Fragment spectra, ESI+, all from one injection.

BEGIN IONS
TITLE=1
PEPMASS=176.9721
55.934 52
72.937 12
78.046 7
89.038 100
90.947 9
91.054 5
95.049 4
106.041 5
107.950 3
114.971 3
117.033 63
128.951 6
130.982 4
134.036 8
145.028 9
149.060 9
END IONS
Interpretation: Likely inorganic or metal-containing ion. tR 3.6 min.

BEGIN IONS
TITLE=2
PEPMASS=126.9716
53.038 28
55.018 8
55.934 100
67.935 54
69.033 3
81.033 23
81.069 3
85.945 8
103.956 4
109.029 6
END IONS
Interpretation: Probably not a sample metabolite as such: iron adduct ion, FeC3H5NO+. tR 3.6 min.

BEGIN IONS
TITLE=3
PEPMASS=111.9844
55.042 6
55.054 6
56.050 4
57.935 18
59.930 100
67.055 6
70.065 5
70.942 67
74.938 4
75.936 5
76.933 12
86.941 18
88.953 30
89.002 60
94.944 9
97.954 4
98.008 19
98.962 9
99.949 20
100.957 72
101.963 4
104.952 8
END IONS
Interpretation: Likely inorganic or metal-containing ion. tR 3.6 min.

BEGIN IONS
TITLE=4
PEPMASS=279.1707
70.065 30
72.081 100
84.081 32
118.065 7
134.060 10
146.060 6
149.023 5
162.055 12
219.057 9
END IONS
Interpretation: Tentatively Feruloylcadaverine, COc1cc(C=CC(=O)NCCCCCN)ccc1O (C15H22N2O3, [M+H]+). A better scan would help confirm this. tR 3.6 min.
Ranked candidates for C15H22N2O3 [M+H]+: Feruloylcadaverine, COc1cc(C=CC(=O)NCCCCCN)ccc1O: 0.57; not listed: 0.43
Assigned peaks: 70.065 C4H8N+; 72.081 C4H10N+; 84.081 C5H10N+; 118.065 C8H8N+; 134.060 C8H8NO+; 146.060 C9H8NO+; 149.023 C8H5O3+; 162.055 C9H8NO2+

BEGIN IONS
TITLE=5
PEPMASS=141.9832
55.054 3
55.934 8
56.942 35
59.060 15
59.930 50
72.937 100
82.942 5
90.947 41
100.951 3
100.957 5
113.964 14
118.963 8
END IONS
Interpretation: Likely inorganic or metal-containing ion. tR 3.6 min.

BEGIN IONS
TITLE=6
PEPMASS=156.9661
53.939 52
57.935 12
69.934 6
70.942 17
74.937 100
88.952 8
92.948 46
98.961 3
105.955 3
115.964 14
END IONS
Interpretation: Likely inorganic or metal-containing ion. tR 3.6 min.

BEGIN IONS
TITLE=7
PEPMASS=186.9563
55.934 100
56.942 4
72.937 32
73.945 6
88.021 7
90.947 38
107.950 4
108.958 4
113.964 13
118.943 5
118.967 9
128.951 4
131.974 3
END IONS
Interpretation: Likely inorganic or metal-containing ion. tR 3.6 min.

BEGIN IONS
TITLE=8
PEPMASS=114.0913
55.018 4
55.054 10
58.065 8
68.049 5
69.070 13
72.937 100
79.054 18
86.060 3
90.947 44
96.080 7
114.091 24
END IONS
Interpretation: Composition C6H12NO+; not identified further. Much of the strong signal is not assigned to this ion. tR 3.7 min.

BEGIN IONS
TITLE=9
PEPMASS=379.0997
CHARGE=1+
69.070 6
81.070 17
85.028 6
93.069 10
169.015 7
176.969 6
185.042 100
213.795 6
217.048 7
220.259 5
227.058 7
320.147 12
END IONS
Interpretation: Likely formula C16H20O9 ([M+Na]+, ion C16H20NaO9+). tR 3.7 min.
Ranked candidates for C16H20O9 [M+Na]+: COc1cc(C=CC(=O)O)ccc1OC1OC(CO)C(O)C(O)C1O: 0.16; COc1ccc(C=CC(=O)O)c(OC2OC(CO)C(O)C(O)C2O)c1: 0.04; not listed: 0.80
Assigned peaks: 69.070 C5H9+; 81.070 C6H9+; 85.028 C4H5O2+; 93.069 C7H9+; 185.042 C6H10NaO5+; 217.048 C10H10NaO4+

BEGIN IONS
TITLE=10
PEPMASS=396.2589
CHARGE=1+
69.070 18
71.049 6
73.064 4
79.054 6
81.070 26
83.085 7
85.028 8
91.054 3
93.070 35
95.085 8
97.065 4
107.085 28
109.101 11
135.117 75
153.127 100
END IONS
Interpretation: Likely formula C18H34O8 ([M+NH4]+, ion C18H38NO8+). tR 3.7 min.
Assigned peaks: 69.070 C5H9+; 71.049 C4H7O+; 73.064 C4H9O+; 79.054 C6H7+; 81.070 C6H9+; 83.085 C6H11+; 85.028 C4H5O2+; 93.070 C7H9+; 95.085 C7H11+; 97.065 C6H9O+; 107.085 C8H11+; 109.101 C8H13+; 135.117 C10H15+; 153.127 C10H17O+

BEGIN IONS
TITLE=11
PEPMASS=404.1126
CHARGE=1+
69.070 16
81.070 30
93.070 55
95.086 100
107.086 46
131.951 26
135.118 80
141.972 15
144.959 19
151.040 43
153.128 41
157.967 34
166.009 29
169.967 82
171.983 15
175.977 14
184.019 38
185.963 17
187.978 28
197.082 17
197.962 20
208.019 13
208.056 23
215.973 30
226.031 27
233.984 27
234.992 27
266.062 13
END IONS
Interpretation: Low-mass fragments fit 81.070 C6H9+, 69.070 C5H9+. tR 3.7 min.

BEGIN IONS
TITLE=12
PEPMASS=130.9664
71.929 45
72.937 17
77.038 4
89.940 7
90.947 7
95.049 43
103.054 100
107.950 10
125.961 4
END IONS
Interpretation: Likely inorganic or metal-containing ion. A better scan would help confirm this. tR 3.8 min.

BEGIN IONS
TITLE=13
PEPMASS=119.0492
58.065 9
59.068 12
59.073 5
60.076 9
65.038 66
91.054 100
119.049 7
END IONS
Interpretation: Composition C8H7O+; not identified further. tR 3.8 min.
Ranked candidates: Phenylacetic acid, O=C(O)Cc1ccccc1 as [M+H-H2O]+: 0.30; Benzofuran, c1ccc2occc2c1 as [M+H]+: 0.14; not listed: 0.56
Assigned peaks: 65.038 C5H5+ (C3H2O lost); 91.054 C7H7+ (CO lost); 119.049 C8H7O+ (precursor)

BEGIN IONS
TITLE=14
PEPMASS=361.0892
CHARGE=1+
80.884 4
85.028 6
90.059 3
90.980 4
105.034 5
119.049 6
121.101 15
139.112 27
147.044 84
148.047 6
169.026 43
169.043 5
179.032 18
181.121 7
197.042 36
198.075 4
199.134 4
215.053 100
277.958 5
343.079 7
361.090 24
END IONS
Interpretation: [M+Na]+ of C16H18O8; a weak lead is 4-P-Coumaroylquinic acid, O=C(C=Cc1ccc(O)cc1)OC1C(O)CC(O)(C(=O)O)CC1O or something close to it. tR 3.8 min.
Ranked candidates for C16H18O8 [M+Na]+: O=C(C=Cc1ccc(O)cc1)OC1CC(O)(C(=O)O)CC(O)C1O: 0.30; 4-P-Coumaroylquinic acid, O=C(C=Cc1ccc(O)cc1)OC1C(O)CC(O)(C(=O)O)CC1O: 0.11; O=C(C=Cc1ccc(O)cc1)OC(=O)C1(O)CC(O)C(O)C(O)C1: 0.03; O=C(C=Cc1ccc(O)cc1)OC1(C(=O)O)CC(O)C(O)C(O)C1: 0.03; not listed: 0.53
Assigned peaks: 85.028 C4H5O2+; 105.034 C7H5O+; 119.049 C8H7O+; 121.101 C9H13+; 139.112 C9H15O+; 147.044 C9H7O2+; 169.026 C9H6NaO2+; 179.032 C7H8NaO4+; 197.042 C7H10NaO5+; 215.053 C7H12NaO6+; 343.079 C16H16NaO7+ (H2O lost); 361.090 C16H18NaO8+ (precursor)

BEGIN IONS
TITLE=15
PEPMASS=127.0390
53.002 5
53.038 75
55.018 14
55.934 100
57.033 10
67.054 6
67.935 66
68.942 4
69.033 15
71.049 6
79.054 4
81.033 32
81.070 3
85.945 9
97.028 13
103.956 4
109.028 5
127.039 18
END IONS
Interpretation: Composition C6H7O3+; not identified further. tR 3.9 min.

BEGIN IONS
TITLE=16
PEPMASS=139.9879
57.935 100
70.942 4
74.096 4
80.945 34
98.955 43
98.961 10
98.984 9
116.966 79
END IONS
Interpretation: Likely inorganic or metal-containing ion. tR 3.9 min.

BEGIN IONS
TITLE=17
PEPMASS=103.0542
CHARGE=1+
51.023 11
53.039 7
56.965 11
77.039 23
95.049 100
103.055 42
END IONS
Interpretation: Composition C8H7+; not identified further. Much of the strong signal is not assigned to this ion. tR 3.9 min.

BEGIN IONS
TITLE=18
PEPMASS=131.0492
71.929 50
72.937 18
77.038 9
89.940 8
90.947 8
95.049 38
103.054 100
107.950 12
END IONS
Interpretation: Composition C9H7O+; not identified further. tR 4.0 min.

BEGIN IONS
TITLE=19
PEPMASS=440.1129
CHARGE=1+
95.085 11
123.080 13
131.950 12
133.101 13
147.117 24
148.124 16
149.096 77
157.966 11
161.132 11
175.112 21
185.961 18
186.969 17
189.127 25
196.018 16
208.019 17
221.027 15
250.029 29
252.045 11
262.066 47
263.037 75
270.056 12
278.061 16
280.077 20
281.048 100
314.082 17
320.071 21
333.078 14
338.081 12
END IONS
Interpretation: Neutral losses: C6H10O5 to 278.061. Low-mass fragments fit 161.132 C12H17+, 149.096 C10H13O+, 147.117 C11H15+, 123.080 C8H11O+, 95.085 C7H11+. Candidate ion formulas, none certain: C18H22N3O8S+ (96% of fragment height). tR 4.0 min.

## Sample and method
Organism or sample type: Piper
Mass spectrometer: Orbitrap ID-X
Study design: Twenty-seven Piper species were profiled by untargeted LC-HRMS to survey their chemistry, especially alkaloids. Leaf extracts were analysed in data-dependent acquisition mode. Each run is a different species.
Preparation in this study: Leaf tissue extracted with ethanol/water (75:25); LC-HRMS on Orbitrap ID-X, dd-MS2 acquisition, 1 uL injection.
This injection: material: leaf; method: LC-HRMS Orbitrap ID-X, dd-MS2, 1 uL injection; extract: ethanol/water 75:25
Study: Piper Plants LC-HRMS Screening
Keywords: Piper, Plants, DDA Acquisition, Alkaloids
